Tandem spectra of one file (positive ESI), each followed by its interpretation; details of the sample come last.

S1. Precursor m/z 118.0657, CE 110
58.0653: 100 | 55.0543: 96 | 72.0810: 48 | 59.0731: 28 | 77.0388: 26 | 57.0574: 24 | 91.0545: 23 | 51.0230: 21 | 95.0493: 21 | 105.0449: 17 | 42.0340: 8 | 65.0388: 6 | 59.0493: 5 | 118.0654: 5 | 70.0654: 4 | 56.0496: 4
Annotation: Ion formula C8H8N+; adduct and structure open.

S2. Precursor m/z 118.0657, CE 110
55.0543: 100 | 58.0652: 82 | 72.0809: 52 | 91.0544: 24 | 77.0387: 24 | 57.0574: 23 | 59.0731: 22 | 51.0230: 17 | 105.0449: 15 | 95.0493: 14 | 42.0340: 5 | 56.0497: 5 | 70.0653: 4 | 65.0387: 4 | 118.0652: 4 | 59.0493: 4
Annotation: Ion formula C8H8N+; adduct and structure open.

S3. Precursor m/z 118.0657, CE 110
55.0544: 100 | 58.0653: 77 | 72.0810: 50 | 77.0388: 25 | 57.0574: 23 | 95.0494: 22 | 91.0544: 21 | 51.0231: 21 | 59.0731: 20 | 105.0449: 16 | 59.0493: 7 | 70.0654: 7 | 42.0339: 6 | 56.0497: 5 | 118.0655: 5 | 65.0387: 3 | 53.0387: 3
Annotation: Ion formula C8H8N+; adduct and structure open.

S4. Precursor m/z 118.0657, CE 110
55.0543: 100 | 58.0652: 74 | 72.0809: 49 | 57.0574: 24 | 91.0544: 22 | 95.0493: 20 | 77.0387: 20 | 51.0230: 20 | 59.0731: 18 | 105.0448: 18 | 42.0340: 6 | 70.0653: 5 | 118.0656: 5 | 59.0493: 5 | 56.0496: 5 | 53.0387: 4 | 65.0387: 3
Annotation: Ion formula C8H8N+; adduct and structure open.

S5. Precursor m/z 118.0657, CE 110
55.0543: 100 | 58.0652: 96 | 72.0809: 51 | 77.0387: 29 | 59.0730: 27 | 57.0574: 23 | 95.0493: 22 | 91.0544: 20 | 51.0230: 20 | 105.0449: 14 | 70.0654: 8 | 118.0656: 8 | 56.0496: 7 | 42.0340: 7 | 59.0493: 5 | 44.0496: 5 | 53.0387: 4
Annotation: Ion formula C8H8N+; adduct and structure open.

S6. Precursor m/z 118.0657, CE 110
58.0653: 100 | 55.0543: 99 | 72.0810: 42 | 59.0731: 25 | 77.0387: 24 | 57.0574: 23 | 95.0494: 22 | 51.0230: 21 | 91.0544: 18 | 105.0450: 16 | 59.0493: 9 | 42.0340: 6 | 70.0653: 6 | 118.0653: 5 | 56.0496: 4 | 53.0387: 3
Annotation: Ion formula C8H8N+; adduct and structure open.

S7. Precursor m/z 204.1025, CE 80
92.0497: 100 = C6H6N+ (loss of C6H8O2) | 91.0545: 91 = C7H7+ (loss of C5H7NO2) | 136.0620: 86 | 105.0700: 80 = C8H9+ (loss of C4H5NO2) | 130.0657: 64 = C9H8N+ (loss of C3H6O2) | 120.0447: 60 = C7H6NO+ (loss of C5H8O) | 84.0445: 59 = C4H6NO+ (loss of C8H8O) | 69.0700: 53 = C5H9+ (loss of C7H5NO2) | 63.0025: 53 | 81.0449: 52 | 84.0811: 50 = C5H10N+ (loss of C7H4O2) | 96.0447: 49 = C5H6NO+ (loss of C7H8O) | 103.0548: 46 = C8H7+ (loss of C4H7NO2) | 95.0608: 46 | 80.9647: 45 | 56.0497: 45 = C3H6N+ (loss of C9H8O2) | 131.0686: 44 | 70.0653: 44 = C4H8N+ (loss of C8H6O2) | 176.1512: 42 | 76.0147: 41
Annotation: Ion formula probably C12H14NO2+.

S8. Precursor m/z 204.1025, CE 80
136.0621: 100 | 146.0603: 65 = C9H8NO+ (loss of C3H6O) | 91.0545: 60 = C7H7+ (loss of C5H7NO2) | 69.0701: 52 = C5H9+ (loss of C7H5NO2) | 105.0338: 51 = C7H5O+ (loss of C5H9NO) | 119.0356: 49 | 130.0654: 27 = C9H8N+ (loss of C3H6O2) | 137.0462: 26 | 118.0652: 21 = C8H8N+ (loss of C4H6O2) | 95.0492: 21 = C6H7O+ (loss of C6H7NO) | 175.0629: 19 = C10H9NO2+• | 84.0808: 18 = C5H10N+ (loss of C7H4O2) | 79.0543: 17 = C6H7+ (loss of C6H7NO2) | 147.0683: 17 = C9H9NO+• | 148.0621: 16 | 160.0875: 16 | 55.0544: 12 = C4H7+ (loss of C8H7NO2) | 154.0182: 12 | 55.0031: 10
Annotation: Ion formula probably C12H14NO2+. A better scan would help confirm this.

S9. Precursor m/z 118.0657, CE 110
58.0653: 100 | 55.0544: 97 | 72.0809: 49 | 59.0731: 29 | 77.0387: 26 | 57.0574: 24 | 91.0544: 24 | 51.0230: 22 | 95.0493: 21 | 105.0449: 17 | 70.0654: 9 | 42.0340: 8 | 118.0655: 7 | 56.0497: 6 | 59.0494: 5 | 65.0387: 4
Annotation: Ion formula C8H8N+; adduct and structure open.

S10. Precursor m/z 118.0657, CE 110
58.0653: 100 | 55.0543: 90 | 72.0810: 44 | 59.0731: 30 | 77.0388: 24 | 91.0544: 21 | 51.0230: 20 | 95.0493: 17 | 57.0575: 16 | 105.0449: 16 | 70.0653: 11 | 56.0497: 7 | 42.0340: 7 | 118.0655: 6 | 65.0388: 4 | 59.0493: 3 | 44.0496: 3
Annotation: Ion formula C8H8N+; adduct and structure open.

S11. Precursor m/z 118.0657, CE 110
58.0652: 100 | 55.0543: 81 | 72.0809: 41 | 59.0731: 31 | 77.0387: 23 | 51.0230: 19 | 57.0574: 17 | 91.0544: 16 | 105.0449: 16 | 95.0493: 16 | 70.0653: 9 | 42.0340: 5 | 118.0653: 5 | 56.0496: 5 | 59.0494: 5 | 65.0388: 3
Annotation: Ion formula C8H8N+; adduct and structure open.

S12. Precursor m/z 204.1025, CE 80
92.0496: 100 = C6H6N+ (loss of C6H8O2) | 91.0545: 83 = C7H7+ (loss of C5H7NO2) | 118.0654: 82 = C8H8N+ (loss of C4H6O2) | 93.0449: 68 | 105.0700: 51 = C8H9+ (loss of C4H5NO2) | 120.0449: 47 = C7H6NO+ (loss of C5H8O) | 130.0655: 46 = C9H8N+ (loss of C3H6O2) | 131.0610: 39 | 96.0443: 38 = C5H6NO+ (loss of C7H8O) | 107.0604: 32 | 52.9331: 31 | 91.8748: 28
Annotation: Likely formula C12H13NO2 ([M+H]+, ion C12H14NO2+).

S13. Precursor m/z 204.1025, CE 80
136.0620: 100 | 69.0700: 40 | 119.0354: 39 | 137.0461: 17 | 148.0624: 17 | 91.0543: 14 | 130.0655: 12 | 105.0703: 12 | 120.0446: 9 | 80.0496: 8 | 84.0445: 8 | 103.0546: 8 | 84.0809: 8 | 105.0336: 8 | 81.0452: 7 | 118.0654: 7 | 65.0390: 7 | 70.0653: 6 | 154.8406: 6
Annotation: Ion formula probably C12H14NO2+. A better scan would help confirm this.

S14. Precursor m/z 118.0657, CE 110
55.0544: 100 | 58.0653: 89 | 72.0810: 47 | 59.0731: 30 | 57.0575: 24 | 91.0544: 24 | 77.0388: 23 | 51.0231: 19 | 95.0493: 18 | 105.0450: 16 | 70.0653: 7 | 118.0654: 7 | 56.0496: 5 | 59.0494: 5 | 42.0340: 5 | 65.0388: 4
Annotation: Ion formula C8H8N+; adduct and structure open.

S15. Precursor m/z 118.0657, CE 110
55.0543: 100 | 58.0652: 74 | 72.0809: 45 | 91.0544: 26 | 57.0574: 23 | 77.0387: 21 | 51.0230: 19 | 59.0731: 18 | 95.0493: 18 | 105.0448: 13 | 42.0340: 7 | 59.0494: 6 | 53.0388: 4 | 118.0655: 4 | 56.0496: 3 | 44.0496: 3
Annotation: Ion formula C8H8N+; adduct and structure open.

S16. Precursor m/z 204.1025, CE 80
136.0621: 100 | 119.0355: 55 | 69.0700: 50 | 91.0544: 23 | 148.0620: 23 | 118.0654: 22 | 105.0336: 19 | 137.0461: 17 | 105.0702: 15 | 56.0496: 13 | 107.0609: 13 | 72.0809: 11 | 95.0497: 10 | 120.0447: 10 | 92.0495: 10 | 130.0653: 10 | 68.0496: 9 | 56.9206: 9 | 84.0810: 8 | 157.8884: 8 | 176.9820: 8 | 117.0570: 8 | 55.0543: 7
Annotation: Ion formula probably C12H14NO2+. A better scan would help confirm this.

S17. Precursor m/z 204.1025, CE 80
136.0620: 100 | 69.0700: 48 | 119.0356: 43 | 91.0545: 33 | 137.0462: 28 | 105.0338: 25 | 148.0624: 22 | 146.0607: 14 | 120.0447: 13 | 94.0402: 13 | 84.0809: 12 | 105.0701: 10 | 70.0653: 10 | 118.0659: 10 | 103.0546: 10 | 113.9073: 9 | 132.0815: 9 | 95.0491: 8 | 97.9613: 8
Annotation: Ion formula probably C12H14NO2+. A better scan would help confirm this.

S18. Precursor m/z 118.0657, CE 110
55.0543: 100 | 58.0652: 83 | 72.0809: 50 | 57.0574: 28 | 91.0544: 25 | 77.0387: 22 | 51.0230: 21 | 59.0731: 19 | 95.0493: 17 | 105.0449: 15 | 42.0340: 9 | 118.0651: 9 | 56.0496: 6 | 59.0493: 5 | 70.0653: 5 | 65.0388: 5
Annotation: Ion formula C8H8N+; adduct and structure open.

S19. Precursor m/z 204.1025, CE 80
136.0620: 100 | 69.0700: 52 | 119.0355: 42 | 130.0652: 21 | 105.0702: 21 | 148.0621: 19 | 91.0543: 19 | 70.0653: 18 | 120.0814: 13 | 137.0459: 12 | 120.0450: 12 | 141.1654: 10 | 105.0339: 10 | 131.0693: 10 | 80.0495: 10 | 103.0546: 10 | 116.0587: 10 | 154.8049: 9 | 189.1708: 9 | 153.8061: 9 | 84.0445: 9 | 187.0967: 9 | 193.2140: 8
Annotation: Ion formula probably C12H14NO2+. A better scan would help confirm this.

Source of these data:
Species: Bacteroides uniformis
MS platform: Thermo Orbitrap Exploris 480
Study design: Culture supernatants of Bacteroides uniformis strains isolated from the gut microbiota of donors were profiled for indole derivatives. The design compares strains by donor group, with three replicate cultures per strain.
Strain: strain B2
Material: culture supernatant
Medium: tryptic soy broth
Run details: sample source: Human gut bacteria; condition: Control
Project: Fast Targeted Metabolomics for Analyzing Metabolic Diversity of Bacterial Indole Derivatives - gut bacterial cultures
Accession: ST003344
